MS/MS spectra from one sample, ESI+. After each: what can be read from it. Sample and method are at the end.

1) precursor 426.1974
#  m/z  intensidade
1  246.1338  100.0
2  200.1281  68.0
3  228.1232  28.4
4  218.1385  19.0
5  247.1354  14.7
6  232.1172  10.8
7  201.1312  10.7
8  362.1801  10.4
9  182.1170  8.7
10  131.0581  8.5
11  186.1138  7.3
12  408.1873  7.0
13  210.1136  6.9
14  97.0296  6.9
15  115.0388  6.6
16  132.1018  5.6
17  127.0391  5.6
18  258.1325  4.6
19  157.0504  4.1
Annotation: C17H32NO11+; most likely C17H31NO11 as [M+H]+. No structure assigned. Confidence 0.88. It comes off at 0.4 min.
Peak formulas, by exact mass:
408.1873 C17H30NO10+ loss of H2O
362.1801 C16H28NO8+ loss of CH2O2 + H2O
246.1338 C11H20NO5+
228.1232 C11H18NO4+
218.1385 C10H20NO4+
210.1136 C11H16NO3+
200.1281 C10H18NO3+
182.1170 C10H16NO2+
157.0504 C7H9O4+
132.1018 C6H14NO2+
127.0391 C6H7O3+
115.0388 C5H7O3+

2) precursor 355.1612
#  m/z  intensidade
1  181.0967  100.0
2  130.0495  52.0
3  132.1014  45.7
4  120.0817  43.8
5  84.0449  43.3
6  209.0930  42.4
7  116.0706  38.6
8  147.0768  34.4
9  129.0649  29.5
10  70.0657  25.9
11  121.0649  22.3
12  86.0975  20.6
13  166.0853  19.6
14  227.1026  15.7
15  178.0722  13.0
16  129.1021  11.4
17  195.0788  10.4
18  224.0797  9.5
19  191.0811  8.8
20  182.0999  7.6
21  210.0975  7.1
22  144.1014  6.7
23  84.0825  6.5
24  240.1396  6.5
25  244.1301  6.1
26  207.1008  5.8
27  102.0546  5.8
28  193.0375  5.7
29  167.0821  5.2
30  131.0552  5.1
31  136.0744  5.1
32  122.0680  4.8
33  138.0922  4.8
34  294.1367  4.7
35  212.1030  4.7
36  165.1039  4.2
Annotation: C15H23N4O6+; most likely C15H22N4O6 as [M+H]+. No structure assigned. Confidence 0.88. It comes off at 0.5 min.
Peak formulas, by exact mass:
244.1301 C10H18N3O4+
227.1026 C10H15N2O4+
212.1030 C9H14N3O3+
209.0930 C10H13N2O3+
195.0788 C12H9N3+•
191.0811 C10H11N2O2+
181.0967 C9H13N2O2+
178.0722 C6H12NO5+
167.0821 C8H11N2O2+
166.0853 C7H10N4O+•
147.0768 C5H11N2O3+
144.1014 C7H14NO2+
138.0922 C8H12NO+
132.1014 C6H14NO2+
130.0495 C5H8NO3+
129.1021 C6H13N2O+
121.0649 C8H9O+
120.0817 C8H10N+
116.0706 C5H10NO2+
102.0546 C4H8NO2+
86.0975 C5H12N+
84.0449 C4H6NO+
70.0657 C4H8N+
Ranked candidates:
NC(=O)CCC(NC(=O)C1CCCN1C(=O)C1CCC(=O)N1)C(=O)O as [M+H]+ (in silico), p=19%
Glu-Pro-Gln, NC(=O)CCC(NC(=O)C1CCCN1C(=O)C(N)CCC(=O)O)C(=O)O as [M+H-H2O]+, p=9%
none of these, p=72%

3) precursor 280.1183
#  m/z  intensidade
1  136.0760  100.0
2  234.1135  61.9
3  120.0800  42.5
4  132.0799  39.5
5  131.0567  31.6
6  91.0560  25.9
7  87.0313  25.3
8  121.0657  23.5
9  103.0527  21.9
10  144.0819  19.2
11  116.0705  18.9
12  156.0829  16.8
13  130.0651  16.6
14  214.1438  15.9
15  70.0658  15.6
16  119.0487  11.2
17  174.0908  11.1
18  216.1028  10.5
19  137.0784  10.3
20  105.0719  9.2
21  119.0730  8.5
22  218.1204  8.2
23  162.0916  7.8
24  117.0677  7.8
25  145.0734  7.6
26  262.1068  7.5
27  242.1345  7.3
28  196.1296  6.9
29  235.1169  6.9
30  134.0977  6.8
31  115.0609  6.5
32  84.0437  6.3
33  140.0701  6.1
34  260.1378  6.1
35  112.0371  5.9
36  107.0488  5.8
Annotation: C14H18NO5+; most likely C14H17NO5 as [M+H]+. No structure assigned. Likely class: Carboxylic acids and derivatives. Confidence 0.77. It comes off at 0.6 min.
Peak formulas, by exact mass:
262.1068 C14H16NO4+ loss of H2O
234.1135 C13H16NO3+ loss of CH2O2
216.1028 C13H14NO2+ loss of CH2O2 + H2O
174.0908 C11H12NO+
162.0916 C10H12NO+
144.0819 C10H10N+
140.0701 C7H10NO2+
136.0760 C8H10NO+
130.0651 C9H8N+
121.0657 C8H9O+
120.0800 C8H10N+
119.0487 C8H7O+
116.0705 C5H10NO2+
107.0488 C7H7O+
84.0437 C4H6NO+
70.0658 C4H8N+

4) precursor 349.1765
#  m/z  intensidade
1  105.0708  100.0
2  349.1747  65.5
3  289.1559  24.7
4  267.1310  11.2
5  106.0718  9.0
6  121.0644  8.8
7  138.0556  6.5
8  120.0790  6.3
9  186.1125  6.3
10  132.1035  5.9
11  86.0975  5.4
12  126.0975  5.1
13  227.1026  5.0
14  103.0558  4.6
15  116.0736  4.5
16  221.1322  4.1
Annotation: Tentative composition C18H25N2O5+. Confidence 0.50. It comes off at 0.6 min.
Peak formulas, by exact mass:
349.1747 precursor
289.1559 C16H21N2O3+ loss of C2H4O2
227.1026 C10H15N2O4+
221.1322 C17H17+
186.1125 C9H16NO3+
138.0556 C7H8NO2+
121.0644 C8H9O+
105.0708 C8H9+
86.0975 C5H12N+

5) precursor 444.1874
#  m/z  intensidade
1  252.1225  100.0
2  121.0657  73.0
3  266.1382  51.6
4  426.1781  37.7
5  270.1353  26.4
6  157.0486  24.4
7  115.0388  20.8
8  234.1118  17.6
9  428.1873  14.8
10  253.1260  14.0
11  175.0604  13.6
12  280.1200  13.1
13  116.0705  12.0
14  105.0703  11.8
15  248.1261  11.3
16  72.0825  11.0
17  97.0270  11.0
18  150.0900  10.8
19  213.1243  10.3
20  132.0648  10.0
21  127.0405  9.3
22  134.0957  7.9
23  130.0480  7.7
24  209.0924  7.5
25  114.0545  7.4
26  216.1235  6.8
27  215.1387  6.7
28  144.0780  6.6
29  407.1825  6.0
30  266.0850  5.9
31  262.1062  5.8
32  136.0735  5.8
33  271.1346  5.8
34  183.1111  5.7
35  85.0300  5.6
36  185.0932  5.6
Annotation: Neutral losses: H2O to 426.1781. Small ions: 121.0657 C8H9O+, 116.0705 C5H10NO2+, 115.0388 C5H7O3+, 114.0545 C5H8NO2+, 105.0703 C8H9+. It comes off at 0.7 min.

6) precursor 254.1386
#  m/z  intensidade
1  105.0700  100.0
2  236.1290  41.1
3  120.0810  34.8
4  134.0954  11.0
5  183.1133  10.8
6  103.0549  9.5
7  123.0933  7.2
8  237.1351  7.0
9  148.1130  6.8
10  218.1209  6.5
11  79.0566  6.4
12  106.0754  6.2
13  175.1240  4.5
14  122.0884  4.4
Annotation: Tentative composition C13H20NO4+. Another ion of the same compound would help confirm this. Confidence 0.64. It comes off at 0.8 min.
Peak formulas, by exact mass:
236.1290 C13H18NO3+ loss of H2O
148.1130 C10H14N+
120.0810 C8H10N+
105.0700 C8H9+
103.0549 C8H7+

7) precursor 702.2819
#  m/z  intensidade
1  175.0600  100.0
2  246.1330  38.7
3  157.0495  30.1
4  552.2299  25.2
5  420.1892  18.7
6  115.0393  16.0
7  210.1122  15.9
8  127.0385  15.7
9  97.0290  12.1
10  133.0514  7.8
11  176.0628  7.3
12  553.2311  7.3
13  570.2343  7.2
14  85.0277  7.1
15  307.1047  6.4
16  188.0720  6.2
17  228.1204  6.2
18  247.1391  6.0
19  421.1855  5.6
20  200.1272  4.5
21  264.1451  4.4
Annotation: C28H48NO19+; most likely C28H47NO19 as [M+H]+. No structure assigned. Confidence 0.84. It comes off at 0.9 min.
Peak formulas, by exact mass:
552.2299 C23H38NO14+
264.1451 C11H22NO6+
246.1330 C11H20NO5+
210.1122 C11H16NO3+
175.0600 C7H11O5+
157.0495 C7H9O4+
127.0385 C6H7O3+
115.0393 C5H7O3+
97.0290 C5H5O2+
85.0277 C4H5O2+

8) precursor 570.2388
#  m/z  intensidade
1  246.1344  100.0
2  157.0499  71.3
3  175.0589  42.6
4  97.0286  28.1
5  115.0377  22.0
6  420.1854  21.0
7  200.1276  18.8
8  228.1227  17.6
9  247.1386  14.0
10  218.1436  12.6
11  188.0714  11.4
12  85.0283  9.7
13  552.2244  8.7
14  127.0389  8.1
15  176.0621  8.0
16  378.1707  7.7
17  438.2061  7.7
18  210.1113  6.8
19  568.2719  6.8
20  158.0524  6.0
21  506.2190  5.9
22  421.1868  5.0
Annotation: C23H40NO15+; most likely C23H39NO15 as [M+H]+. No structure assigned. Confidence 0.78. It comes off at 0.9 min.
Peak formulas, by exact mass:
420.1854 C18H30NO10+
246.1344 C11H20NO5+
228.1227 C11H18NO4+
200.1276 C10H18NO3+
188.0714 C11H10NO2+
157.0499 C7H9O4+
127.0389 C6H7O3+
97.0286 C5H5O2+
85.0283 C4H5O2+

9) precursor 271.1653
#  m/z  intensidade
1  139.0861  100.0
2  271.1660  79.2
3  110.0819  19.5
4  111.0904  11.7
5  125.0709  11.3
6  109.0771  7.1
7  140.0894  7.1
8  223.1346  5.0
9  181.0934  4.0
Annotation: Formula candidates: C13H23N2O4+ (47% of fragment height). It comes off at 1.0 min.

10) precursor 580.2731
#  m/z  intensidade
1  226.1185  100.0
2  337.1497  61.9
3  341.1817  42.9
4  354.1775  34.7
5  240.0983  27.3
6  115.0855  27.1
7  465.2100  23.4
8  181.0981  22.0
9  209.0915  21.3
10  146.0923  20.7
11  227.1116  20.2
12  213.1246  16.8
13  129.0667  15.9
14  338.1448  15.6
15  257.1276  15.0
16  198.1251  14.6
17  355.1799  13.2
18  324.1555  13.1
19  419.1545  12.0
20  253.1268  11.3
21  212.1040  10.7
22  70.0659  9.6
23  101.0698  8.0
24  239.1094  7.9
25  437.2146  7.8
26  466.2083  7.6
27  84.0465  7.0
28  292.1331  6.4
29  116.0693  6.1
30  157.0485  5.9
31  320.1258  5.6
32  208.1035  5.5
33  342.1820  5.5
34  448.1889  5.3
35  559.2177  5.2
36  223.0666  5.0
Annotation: Small ions: 146.0923 C5H12N3O2+, 70.0659 C4H8N+. It comes off at 1.0 min.

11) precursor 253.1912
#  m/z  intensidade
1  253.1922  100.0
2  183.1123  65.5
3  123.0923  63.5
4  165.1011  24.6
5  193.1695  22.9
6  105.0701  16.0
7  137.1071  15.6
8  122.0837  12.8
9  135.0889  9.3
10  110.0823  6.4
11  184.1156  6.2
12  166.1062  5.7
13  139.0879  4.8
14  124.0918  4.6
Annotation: Tentative composition C14H25N2O2+. Confidence 0.80. It comes off at 1.1 min.
Peak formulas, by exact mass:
253.1922 precursor
193.1695 C12H21N2+ loss of C2H4O2
183.1123 C9H15N2O2+ loss of C5H10
137.1071 C8H13N2+
123.0923 C7H11N2+
122.0837 C7H10N2+•
105.0701 C8H9+
Ranked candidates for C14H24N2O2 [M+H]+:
COC(=O)C(C)c1c(C)nn(CCC(C)C)c1C, p=10%
methyl 2-(3,5-dimethyl-1-pentan-3-ylpyrazol-4-yl)propanoate, CCC(CC)n1nc(C)c(C(C)C(=O)OC)c1C, p=3%
none of these, p=87%

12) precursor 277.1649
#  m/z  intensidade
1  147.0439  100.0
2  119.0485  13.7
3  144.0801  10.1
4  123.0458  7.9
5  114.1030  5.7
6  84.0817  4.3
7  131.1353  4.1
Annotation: [M+H]+ of C14H20N4O2; probably Coumaroyl agmatine, NC(N)=NCCCCNC(=O)C=Cc1ccc(O)cc1 or a near isomer. Confidence 0.90. It comes off at 1.4 min.
Peak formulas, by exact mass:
147.0439 C9H7O2+
144.0801 C10H10N+
119.0485 C8H7O+
114.1030 C5H12N3+
84.0817 C5H10N+
Ranked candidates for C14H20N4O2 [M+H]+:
Coumaroyl agmatine, NC(N)=NCCCCNC(=O)C=Cc1ccc(O)cc1, p=38%
none of these, p=62%

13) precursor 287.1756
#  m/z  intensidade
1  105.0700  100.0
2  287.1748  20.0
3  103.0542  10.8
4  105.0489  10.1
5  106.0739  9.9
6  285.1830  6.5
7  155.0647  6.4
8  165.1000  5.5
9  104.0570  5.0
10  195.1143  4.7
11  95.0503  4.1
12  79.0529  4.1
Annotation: C17H23N2O2+; most likely C17H22N2O2 as [M+H]+. No structure assigned. This scan alone may not settle the call. Confidence 0.82. It comes off at 2.2 min.
Peak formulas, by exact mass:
287.1748 precursor
105.0700 C8H9+
103.0542 C8H7+
95.0503 C6H7O+

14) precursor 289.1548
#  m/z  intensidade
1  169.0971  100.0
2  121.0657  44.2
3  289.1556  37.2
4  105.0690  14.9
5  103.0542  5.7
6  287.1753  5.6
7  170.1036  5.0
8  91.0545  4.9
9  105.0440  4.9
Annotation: Tentative composition C16H21N2O3+. Another ion of the same compound would help confirm this. Confidence 0.56. It comes off at 2.5 min.
Peak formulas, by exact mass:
289.1556 precursor
169.0971 C8H13N2O2+
121.0657 C8H9O+
105.0690 C8H9+
105.0440 C6H5N2+
103.0542 C8H7+
91.0545 C7H7+

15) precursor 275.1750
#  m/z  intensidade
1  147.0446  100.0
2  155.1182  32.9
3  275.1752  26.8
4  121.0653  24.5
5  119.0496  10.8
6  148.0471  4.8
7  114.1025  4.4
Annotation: Formula candidates: C16H23N2O2+ (80% of fragment height). The first would be C16H22N2O2 as [M+H]+. Under C16H23N2O2+: assigned ions: 155.1182 C8H15N2O+, 147.0446 C9H7O2+, 121.0653 C8H9O+, 119.0496 C8H7O+. It comes off at 2.7 min.

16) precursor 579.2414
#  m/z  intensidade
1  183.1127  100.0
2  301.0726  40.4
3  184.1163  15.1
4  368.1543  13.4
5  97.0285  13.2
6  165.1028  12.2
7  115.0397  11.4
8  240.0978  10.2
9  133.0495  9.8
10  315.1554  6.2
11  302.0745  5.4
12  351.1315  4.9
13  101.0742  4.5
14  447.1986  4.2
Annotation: Small ions: 165.1028 C9H13N2O+, 115.0397 C5H7O3+, 97.0285 C5H5O2+. It comes off at 2.9 min.

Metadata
Source given for the study: food metagenome
Mass spectrometer: maXis
Study design: A broad survey of food and beverage samples (plant, animal, fungal, complex foods and drinks) profiled by untargeted LC-MS/MS after a standard ethanol extraction. The design is a reference catalogue of many food types rather than a controlled intervention.
Material: Grain_mixture_only_brewing
Setting: solid material, frozen
Method: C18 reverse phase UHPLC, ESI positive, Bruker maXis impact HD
Extract: ethanol-water (19:1)
Food category: food_source_plant
Project: GFOP - Food - Beverage - Data set 1
